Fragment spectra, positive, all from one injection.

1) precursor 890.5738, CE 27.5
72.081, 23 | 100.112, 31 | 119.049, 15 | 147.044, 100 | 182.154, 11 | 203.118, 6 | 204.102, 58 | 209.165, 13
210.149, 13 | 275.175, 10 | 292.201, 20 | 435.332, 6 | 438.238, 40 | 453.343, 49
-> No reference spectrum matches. No formula scored well. Small ions: 100.112 C6H14N+, 72.081 C4H10N+.

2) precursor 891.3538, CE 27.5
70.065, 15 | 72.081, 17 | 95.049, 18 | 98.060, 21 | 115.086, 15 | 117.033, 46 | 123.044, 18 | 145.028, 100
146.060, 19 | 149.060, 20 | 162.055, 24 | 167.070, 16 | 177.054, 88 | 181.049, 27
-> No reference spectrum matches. No formula scored well. Small ions: 123.044 C7H7O2+, 115.086 C5H11N2O+, 98.060 C5H8NO+, 95.049 C6H7O+, 72.081 C4H10N+, 70.065 C4H8N+.

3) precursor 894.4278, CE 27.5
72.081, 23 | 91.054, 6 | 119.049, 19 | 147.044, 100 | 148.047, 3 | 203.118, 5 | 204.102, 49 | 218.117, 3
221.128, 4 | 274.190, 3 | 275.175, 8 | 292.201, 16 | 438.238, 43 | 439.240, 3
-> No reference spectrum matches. No formula scored well. Small ions: 91.054 C7H7+, 72.081 C4H10N+.

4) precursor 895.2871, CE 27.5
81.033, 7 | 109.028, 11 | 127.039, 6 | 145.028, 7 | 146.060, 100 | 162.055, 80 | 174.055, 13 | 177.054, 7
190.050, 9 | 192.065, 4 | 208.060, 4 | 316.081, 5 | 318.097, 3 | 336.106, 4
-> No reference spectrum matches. No formula scored well. Small ions: 127.039 C6H7O3+, 109.028 C6H5O2+, 81.033 C5H5O+.

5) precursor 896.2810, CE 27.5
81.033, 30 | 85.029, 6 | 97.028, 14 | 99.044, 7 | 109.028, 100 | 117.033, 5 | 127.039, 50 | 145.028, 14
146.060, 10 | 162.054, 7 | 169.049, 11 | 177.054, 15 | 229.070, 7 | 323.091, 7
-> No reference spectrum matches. No formula scored well. Small ions: 169.049 C8H9O4+, 127.039 C6H7O3+, 109.028 C6H5O2+, 99.044 C5H7O2+, 97.028 C5H5O2+, 85.029 C4H5O2+, 81.033 C5H5O+.

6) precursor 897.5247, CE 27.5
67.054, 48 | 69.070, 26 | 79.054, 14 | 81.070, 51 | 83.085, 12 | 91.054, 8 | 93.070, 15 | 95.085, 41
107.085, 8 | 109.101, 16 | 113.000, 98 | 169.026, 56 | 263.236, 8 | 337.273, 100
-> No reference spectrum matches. No formula scored well. Small ions: 109.101 C8H13+, 107.085 C8H11+, 95.085 C7H11+, 93.070 C7H9+, 91.054 C7H7+, 83.085 C6H11+, 81.070 C6H9+, 79.054 C6H7+, 69.070 C5H9+, 67.054 C5H7+.

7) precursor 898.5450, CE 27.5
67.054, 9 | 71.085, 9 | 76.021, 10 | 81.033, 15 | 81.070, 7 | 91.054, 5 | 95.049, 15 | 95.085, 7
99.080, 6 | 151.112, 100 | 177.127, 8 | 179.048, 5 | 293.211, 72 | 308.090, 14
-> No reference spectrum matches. No formula scored well. Small ions: 151.112 C10H15O+, 99.080 C6H11O+, 95.085 C7H11+, 95.049 C6H7O+, 91.054 C7H7+, 81.070 C6H9+, 81.033 C5H5O+, 71.085 C5H11+, 67.054 C5H7+.

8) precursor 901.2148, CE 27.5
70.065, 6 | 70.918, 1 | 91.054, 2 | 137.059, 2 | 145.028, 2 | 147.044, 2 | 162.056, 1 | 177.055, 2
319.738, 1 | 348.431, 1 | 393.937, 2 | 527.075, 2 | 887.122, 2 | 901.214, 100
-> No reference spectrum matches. No formula scored well. Small ions: 91.054 C7H7+, 70.065 C4H8N+.

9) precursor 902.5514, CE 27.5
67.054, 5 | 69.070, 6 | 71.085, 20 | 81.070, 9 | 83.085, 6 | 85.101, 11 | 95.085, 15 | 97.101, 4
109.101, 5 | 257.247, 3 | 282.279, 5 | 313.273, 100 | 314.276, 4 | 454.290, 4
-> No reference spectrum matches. No formula scored well. Small ions: 95.085 C7H11+, 85.101 C6H13+, 83.085 C6H11+, 81.070 C6H9+, 71.085 C5H11+, 69.070 C5H9+.

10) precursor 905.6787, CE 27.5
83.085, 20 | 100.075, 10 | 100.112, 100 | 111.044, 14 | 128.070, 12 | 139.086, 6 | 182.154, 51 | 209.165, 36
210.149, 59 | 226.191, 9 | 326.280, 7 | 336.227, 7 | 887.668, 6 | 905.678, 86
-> C48H89N8O8+; most likely C48H88N8O8 as [M+H]+. No structure assigned. (p = 0.78).
Possible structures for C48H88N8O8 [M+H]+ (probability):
- 0.43 O=C1CCCCC(=O)NCCCCCCNC(=O)CCCCC(=O)NCCCCCCNC(=O)CCCCC(=O)NCCCCCCNC(=O)CCCCC(=O)NCCCCCCN1
- 0.57 not listed
Peaks:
- 83.085: C6H11+
- 100.075: C5H10NO+
- 100.112: C6H14N+
- 111.044: C6H7O2+
- 128.070: C6H10NO2+
- 139.086: C7H11N2O+
- 182.154: C11H20NO+
- 209.165: C12H21N2O+
- 210.149: C12H20NO2+
- 226.191: C12H24N3O+
- 326.280: C18H36N3O2+
- 336.227: C18H30N3O3+
- 887.668: C48H87N8O7+ (loss of H2O)
- 905.678: C48H89N8O8+ precursor

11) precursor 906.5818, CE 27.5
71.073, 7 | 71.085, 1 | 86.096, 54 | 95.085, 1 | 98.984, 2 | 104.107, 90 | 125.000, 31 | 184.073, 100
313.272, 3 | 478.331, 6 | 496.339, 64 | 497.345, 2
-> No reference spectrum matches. No formula scored well. Small ions: 104.107 C5H14NO+, 86.096 C5H12N+.

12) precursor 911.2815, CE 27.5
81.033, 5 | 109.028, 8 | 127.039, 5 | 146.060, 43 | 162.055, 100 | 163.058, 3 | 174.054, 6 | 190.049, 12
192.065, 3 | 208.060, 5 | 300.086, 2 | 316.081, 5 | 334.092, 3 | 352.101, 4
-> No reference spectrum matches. No formula scored well. Small ions: 109.028 C6H5O2+, 81.033 C5H5O+.

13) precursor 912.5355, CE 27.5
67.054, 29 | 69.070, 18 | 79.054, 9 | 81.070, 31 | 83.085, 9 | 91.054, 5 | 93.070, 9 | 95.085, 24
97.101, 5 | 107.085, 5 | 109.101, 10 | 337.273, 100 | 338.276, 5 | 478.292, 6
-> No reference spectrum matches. No formula scored well. Small ions: 109.101 C8H13+, 95.085 C7H11+, 93.070 C7H9+, 83.085 C6H11+, 81.070 C6H9+, 79.054 C6H7+, 69.070 C5H9+, 67.054 C5H7+.

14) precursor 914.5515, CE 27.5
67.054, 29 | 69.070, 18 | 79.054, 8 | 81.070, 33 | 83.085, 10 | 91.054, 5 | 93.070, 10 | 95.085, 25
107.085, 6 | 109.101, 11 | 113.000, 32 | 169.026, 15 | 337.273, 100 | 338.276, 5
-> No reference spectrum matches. No formula scored well. Small ions: 109.101 C8H13+, 107.085 C8H11+, 95.085 C7H11+, 93.070 C7H9+, 91.054 C7H7+, 83.085 C6H11+, 81.070 C6H9+, 79.054 C6H7+, 69.070 C5H9+, 67.054 C5H7+.

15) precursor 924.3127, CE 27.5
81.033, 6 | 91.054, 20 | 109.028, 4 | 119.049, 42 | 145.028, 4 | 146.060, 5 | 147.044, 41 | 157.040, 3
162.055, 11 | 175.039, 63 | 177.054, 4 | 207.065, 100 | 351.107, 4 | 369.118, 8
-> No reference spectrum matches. No formula scored well. Small ions: 91.054 C7H7+, 81.033 C5H5O+.

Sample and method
Organism listed for the study: Zea mays
Acquired on: Q Exactive
Project: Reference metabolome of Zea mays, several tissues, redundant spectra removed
